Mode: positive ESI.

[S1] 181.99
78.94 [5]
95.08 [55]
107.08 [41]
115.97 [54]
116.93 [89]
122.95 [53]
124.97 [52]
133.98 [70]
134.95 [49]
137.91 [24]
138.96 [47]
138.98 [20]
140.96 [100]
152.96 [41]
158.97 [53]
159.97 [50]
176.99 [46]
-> Likely inorganic or metal-containing ion. Observed at 7.0 min.

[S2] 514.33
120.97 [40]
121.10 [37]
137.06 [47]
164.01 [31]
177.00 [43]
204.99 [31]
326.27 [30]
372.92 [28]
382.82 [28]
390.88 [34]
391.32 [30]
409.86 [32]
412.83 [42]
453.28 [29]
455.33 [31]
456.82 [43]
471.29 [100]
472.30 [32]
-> The ion is C25H50NNaO6P+. This ion alone may not settle the call. Observed at 7.1 min.

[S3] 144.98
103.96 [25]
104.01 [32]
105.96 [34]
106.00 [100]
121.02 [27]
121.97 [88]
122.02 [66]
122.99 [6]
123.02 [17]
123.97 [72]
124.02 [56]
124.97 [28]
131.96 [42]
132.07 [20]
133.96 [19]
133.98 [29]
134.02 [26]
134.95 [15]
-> Best ion formula, uncertain: C5H2N2NaS+. This spectrum alone may not be enough to confirm it. Observed at 7.1 min.

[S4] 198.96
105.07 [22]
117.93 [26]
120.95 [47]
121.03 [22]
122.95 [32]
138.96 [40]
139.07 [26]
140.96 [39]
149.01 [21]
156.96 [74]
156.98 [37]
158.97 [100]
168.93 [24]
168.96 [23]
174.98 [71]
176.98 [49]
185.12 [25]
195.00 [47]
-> Likely inorganic or metal-containing ion. Observed at 7.4 min.

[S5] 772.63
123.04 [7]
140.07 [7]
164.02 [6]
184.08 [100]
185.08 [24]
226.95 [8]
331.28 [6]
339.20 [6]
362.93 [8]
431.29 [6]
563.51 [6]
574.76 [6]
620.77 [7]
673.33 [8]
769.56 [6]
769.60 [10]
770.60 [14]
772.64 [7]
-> Tentatively the lipid PC O-36:2 (C44H86NO7P, [M+H]+). A better scan would help confirm this. Observed at 7.4 min.

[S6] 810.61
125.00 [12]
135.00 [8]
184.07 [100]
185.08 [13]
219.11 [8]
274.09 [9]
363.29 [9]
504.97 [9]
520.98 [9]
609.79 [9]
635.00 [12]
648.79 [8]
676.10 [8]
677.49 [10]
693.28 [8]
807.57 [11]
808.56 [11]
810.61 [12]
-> C46H85NO8P+; most likely C46H84NO8P as [M+H]+. No structure assigned. Observed at 7.5 min.

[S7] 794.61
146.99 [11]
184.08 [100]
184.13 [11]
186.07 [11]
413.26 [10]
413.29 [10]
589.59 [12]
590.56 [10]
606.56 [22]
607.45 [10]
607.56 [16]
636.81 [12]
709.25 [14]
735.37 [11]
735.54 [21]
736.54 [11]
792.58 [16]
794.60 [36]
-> Best ion formula, uncertain: C46H85NO7P+. A better scan would help confirm this. Observed at 8.0 min.

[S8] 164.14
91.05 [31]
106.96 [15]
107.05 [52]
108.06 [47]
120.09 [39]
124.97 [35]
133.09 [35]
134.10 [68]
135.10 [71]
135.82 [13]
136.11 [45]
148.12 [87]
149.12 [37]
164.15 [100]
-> C11H18N+; most likely C11H17N as [M+H]+. No structure assigned. Observed at 8.1 min.

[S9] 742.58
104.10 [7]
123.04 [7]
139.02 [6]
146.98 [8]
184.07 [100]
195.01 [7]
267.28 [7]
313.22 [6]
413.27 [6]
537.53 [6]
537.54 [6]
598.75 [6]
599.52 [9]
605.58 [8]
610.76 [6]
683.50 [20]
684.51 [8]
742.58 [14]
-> Tentatively the lipid PC O-34:3 (C42H80NO7P, [M+H]+). Observed at 8.1 min.

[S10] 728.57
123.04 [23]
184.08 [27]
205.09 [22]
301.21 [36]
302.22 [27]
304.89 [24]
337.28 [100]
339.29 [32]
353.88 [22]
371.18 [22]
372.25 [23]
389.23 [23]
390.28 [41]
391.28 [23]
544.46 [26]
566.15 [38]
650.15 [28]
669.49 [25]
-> Best ion formula, uncertain: C41H79NO7P+. A better scan would help confirm this. Observed at 8.2 min.

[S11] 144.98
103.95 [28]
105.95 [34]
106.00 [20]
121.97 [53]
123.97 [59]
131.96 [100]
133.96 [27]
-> Likely inorganic or metal-containing ion. Observed at 8.4 min.

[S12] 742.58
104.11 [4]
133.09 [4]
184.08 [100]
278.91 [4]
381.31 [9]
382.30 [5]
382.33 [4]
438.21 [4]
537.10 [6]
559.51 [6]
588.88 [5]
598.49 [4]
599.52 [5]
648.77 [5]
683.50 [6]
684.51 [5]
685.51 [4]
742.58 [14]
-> Tentatively the lipid PC O-34:3 (C42H80NO7P, [M+H]+). A better scan would help confirm this. Observed at 8.5 min.

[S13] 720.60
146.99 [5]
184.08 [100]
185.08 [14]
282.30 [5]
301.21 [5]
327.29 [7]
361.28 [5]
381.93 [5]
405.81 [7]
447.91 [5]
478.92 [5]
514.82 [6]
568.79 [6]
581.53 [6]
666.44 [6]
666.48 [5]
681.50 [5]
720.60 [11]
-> C40H83NO7P+; most likely C40H82NO7P as [M+H]+. No structure assigned. A better scan would help confirm this. Observed at 8.7 min.

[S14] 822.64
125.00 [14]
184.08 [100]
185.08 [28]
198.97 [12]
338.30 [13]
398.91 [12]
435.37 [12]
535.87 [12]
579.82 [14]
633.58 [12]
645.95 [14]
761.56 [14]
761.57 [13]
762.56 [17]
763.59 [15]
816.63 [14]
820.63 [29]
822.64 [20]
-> Best ion formula, uncertain: C48H89NO7P+. A better scan would help confirm this. Observed at 8.9 min.

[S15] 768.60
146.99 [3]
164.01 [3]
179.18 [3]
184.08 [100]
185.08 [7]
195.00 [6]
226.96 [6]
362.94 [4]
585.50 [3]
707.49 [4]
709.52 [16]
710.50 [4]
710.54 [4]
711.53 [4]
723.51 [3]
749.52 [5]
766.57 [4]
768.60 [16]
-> Best ion formula, uncertain: C44H83NO7P+. Class: Glycerophospholipids. Observed at 9.0 min.

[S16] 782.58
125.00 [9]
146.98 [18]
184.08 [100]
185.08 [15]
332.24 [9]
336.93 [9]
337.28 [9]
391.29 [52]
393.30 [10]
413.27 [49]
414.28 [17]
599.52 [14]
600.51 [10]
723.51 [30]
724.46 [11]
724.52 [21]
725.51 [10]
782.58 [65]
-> C44H81NO8P+; most likely C44H80NO8P as [M+H]+. No structure assigned. A better scan would help confirm this. Observed at 9.0 min.

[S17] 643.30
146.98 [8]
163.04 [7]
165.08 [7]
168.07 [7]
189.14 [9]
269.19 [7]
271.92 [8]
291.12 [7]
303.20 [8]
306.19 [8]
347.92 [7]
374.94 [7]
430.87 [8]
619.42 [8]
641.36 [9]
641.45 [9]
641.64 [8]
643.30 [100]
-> The ion is C33H50NaO7P2+. This ion alone may not settle the call. Observed at 9.1 min.

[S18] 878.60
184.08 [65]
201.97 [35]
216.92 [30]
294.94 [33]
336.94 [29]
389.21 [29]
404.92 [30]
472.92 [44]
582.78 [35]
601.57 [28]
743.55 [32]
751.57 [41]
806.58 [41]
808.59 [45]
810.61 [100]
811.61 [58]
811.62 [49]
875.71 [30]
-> Best ion formula, uncertain: C47H86NNaO10P+. This ion alone may not settle the call. Observed at 9.2 min.

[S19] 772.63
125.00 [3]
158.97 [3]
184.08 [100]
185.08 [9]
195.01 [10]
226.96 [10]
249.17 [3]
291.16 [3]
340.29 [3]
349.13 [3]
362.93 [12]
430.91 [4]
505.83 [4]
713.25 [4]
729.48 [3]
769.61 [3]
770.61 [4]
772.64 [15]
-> C44H87NO7P+; most likely C44H86NO7P as [M+H]+. No structure assigned. Class: Glycerophospholipids. A better scan would help confirm this. Observed at 9.5 min.

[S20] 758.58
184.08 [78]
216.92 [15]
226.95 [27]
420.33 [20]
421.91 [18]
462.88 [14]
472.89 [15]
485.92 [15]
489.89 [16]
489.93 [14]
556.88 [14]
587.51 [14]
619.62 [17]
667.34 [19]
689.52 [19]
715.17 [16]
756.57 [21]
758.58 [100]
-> Best ion formula, uncertain: C42H81NO8P+. A better scan would help confirm this. Observed at 9.6 min.

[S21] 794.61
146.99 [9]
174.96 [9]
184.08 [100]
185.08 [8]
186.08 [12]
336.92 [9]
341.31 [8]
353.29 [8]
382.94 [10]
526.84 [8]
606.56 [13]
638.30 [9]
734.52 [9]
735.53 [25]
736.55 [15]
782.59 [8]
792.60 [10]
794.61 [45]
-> Best ion formula, uncertain: C46H85NO7P+. Observed at 9.6 min.

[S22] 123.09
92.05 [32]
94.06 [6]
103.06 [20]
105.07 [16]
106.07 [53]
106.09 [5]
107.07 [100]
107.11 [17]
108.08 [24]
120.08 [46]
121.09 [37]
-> Best ion formula, uncertain: C7H11N2+. A better scan would help confirm this. Observed at 9.7 min.

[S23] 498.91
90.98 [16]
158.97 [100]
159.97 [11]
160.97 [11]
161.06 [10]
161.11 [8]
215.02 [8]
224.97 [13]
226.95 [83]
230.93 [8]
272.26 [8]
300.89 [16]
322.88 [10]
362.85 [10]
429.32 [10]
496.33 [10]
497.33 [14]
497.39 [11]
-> Likely inorganic or metal-containing ion. Observed at 9.7 min.

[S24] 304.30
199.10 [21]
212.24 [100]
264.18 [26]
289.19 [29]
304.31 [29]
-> Best ion formula, uncertain: C21H38N+. A better scan would help confirm this. Observed at 9.9 min.

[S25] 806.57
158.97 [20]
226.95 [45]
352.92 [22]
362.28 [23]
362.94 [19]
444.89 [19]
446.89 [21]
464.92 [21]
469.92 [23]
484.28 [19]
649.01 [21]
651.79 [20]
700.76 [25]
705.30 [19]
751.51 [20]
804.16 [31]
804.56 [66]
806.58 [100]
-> Best ion formula, uncertain: C44H82NNaO8P+. This ion alone may not settle the call. Observed at 9.9 min.

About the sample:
Source: Homo sapiens
Acquired on: maXis
Preparation in this study: Sputum extracted sequentially with ethyl acetate then methanol, dried and redissolved in methanol. Bruker maXis qTOF, water/acetonitrile gradient with 0.1% formic acid, 840 s run, positive ion data-dependent MS/MS.
Study design: Longitudinal sputum samples from cystic fibrosis patients were profiled by untargeted LC-MS/MS to see how the sputum metabolome changes through pulmonary exacerbation, treatment and stable periods. The design also examines patient-to-patient variation, including one patient followed over several exacerbations.
Method: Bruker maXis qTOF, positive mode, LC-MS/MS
Material: sputum
Extract: ethyl acetate then methanol
Clinical group: cystic fibrosis
Project: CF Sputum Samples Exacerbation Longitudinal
